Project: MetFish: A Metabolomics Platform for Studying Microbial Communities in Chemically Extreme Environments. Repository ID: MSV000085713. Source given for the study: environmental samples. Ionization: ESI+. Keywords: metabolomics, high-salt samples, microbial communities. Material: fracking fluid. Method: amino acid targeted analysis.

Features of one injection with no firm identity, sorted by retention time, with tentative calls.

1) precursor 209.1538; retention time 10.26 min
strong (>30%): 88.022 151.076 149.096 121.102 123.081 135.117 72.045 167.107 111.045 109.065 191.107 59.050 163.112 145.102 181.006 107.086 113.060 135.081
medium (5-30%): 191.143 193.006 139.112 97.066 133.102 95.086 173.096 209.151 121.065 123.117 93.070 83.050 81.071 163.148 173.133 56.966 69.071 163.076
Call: Composition C13H21O2+; not identified further. (p = 1.00).
Assigned peaks: 59.050 C3H7O+ | 69.071 C5H9+ | 81.071 C6H9+ | 83.050 C5H7O+ | 93.070 C7H9+ | 95.086 C7H11+ | 97.066 C6H9O+ | 107.086 C8H11+ | 109.065 C7H9O+ | 111.045 C6H7O2+ | 113.060 C6H9O2+ | 121.065 C8H9O+ | 121.102 C9H13+ | 123.081 C8H11O+ | 123.117 C9H15+ | 133.102 C10H13+ | 135.081 C9H11O+ | 135.117 C10H15+ | 139.112 C9H15O+ | 145.102 C11H13+ | 149.096 C10H13O+ | 151.076 C9H11O2+ | 163.112 C11H15O+ | 163.148 C12H19+ | 167.107 C10H15O2+ | 173.133 C13H17+ | 191.143 C13H19O+

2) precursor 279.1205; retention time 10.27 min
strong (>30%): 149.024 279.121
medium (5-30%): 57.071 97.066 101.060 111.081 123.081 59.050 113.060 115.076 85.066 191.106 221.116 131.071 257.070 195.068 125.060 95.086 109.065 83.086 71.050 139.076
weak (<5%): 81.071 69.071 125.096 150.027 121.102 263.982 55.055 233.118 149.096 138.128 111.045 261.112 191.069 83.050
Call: Tentative composition C13H20NaO5+. (p = 0.60).
Assigned peaks: 57.071 C4H9+ | 59.050 C3H7O+ | 69.071 C5H9+ | 71.050 C4H7O+ | 81.071 C6H9+ | 83.086 C6H11+ | 85.066 C5H9O+ | 95.086 C7H11+ | 97.066 C6H9O+ | 101.060 C5H9O2+ | 109.065 C7H9O+ | 111.081 C7H11O+ | 113.060 C6H9O2+ | 115.076 C6H11O2+ | 121.102 C9H13+ | 123.081 C8H11O+ | 125.060 C7H9O2+ | 125.096 C8H13O+ | 131.071 C6H11O3+ | 139.076 C8H11O2+ | 149.024 C8H5O3+ | 191.106 C10H16NaO2+ | 221.116 C11H18NaO3+ | 279.121 precursor

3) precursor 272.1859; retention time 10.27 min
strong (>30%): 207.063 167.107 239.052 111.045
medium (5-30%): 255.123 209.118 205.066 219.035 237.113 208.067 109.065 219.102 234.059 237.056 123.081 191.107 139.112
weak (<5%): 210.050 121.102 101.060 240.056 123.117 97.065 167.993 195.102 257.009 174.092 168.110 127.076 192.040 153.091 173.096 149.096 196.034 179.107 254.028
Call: Tentative composition C14H26NO4+. This spectrum alone may not be enough to confirm it.

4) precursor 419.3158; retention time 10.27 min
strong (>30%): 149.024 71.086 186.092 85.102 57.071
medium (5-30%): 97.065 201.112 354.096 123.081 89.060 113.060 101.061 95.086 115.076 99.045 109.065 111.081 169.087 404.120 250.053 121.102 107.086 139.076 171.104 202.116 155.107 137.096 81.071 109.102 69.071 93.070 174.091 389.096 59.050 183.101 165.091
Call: C26H43O4+; most likely C26H42O4 as [M+H]+. No structure assigned. Class: Benzene and substituted derivatives. (p = 0.85).
Assigned peaks: 57.071 C4H9+ | 59.050 C3H7O+ | 69.071 C5H9+ | 71.086 C5H11+ | 81.071 C6H9+ | 85.102 C6H13+ | 93.070 C7H9+ | 95.086 C7H11+ | 97.065 C6H9O+ | 99.045 C5H7O2+ | 101.061 C5H9O2+ | 107.086 C8H11+ | 109.065 C7H9O+ | 109.102 C8H13+ | 111.081 C7H11O+ | 113.060 C6H9O2+ | 115.076 C6H11O2+ | 121.102 C9H13+ | 123.081 C8H11O+ | 137.096 C9H13O+ | 139.076 C8H11O2+ | 149.024 C8H5O3+ | 155.107 C9H15O2+ | 165.091 C10H13O2+ | 169.087 C9H13O3+ | 201.112 C10H17O4+
Candidates for C26H42O4 [M+H]+, with the chance of each: Maxacalcitol, C=C1C(=CC=C2CCCC3(C)C2CCC3C(C)OCCC(C)(C)O)CC(O)CC1O 6% | Diisononyl phthalate, CC(C)CCCCCCOC(=O)c1ccccc1C(=O)OCCCCCCC(C)C 5% | other 89%

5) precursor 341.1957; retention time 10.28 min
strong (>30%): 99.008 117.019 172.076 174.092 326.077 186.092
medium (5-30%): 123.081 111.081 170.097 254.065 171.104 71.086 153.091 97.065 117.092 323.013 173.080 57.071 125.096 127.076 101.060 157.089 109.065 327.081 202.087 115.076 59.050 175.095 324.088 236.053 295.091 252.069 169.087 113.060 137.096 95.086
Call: Tentative composition C18H29O6+. (p = 0.53).
Assigned peaks: 57.071 C4H9+ | 59.050 C3H7O+ | 71.086 C5H11+ | 95.086 C7H11+ | 97.065 C6H9O+ | 99.008 C4H3O3+ | 101.060 C5H9O2+ | 109.065 C7H9O+ | 111.081 C7H11O+ | 113.060 C6H9O2+ | 115.076 C6H11O2+ | 117.019 C4H5O4+ | 117.092 C6H13O2+ | 123.081 C8H11O+ | 125.096 C8H13O+ | 127.076 C7H11O2+ | 137.096 C9H13O+ | 153.091 C9H13O2+ | 169.087 C9H13O3+

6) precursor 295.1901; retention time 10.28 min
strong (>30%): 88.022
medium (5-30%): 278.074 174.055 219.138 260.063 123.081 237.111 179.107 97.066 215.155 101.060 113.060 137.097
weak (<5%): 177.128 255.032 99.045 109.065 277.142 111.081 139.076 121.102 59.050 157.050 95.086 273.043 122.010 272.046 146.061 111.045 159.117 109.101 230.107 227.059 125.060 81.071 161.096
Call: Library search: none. No formula scored well. Small ions: 137.097 C9H13O+, 123.081 C8H11O+, 113.060 C6H9O2+, 101.060 C5H9O2+, 97.066 C6H9O+.

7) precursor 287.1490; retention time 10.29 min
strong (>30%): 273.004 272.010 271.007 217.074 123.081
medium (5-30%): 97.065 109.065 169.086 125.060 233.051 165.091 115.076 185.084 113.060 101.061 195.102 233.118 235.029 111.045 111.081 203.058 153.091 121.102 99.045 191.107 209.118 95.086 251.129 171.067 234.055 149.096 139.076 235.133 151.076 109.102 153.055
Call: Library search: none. No formula scored well. Losses from the precursor: 3 H2O to 233.118. Small ions: 125.060 C7H9O2+, 121.102 C9H13+, 115.076 C6H11O2+, 113.060 C6H9O2+, 111.081 C7H11O+, 111.045 C6H7O2+, 109.102 C8H13+, 109.065 C7H9O+, 101.061 C5H9O2+, 99.045 C5H7O2+, 97.065 C6H9O+, 95.086 C7H11+.

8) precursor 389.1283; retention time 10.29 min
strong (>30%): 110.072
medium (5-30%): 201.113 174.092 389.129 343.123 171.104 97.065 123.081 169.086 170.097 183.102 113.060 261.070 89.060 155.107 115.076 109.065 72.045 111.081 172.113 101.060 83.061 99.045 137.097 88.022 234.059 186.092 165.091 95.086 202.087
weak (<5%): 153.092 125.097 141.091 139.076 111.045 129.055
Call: C18H21N4O4S+; most likely C18H20N4O4S as [M+H]+. No structure assigned. (p = 0.74).
Assigned peaks: 72.045 C3H6NO+ | 83.061 C4H7N2+ | 88.022 C3H6NS+ | 95.086 C7H11+ | 97.065 C6H9O+ | 99.045 C5H7O2+ | 101.060 C5H9O2+ | 109.065 C7H9O+ | 110.072 C5H8N3+ | 111.045 C6H7O2+ | 111.081 C7H11O+ | 113.060 C6H9O2+ | 115.076 C6H11O2+ | 123.081 C8H11O+ | 125.097 C8H13O+ | 129.055 C6H9O3+ | 137.097 C9H13O+ | 139.076 C8H11O2+ | 141.091 C8H13O2+ | 153.092 C9H13O2+ | 155.107 C9H15O2+ | 165.091 C10H13O2+ | 169.086 C9H13O3+ | 172.113 C12H14N+ | 183.102 C10H15O3+ | 186.092 C12H12NO+ | 201.113 C10H17O4+ | 202.087 C12H12NO2+ | 261.070 C13H13N2O2S+ | 343.123 C17H19N4O2S+ | 389.129 precursor
Candidates for C18H20N4O4S [M+H]+, with the chance of each: CN(C)c1cccc2c(S(=O)(=O)NC(Cc3cnc[nH]3)C(=O)O)cccc12 38% | CN(C)c1cccc2c(S(=O)(=O)OC(=O)C(N)Cc3cnc[nH]3)cccc12 6% | other 56%
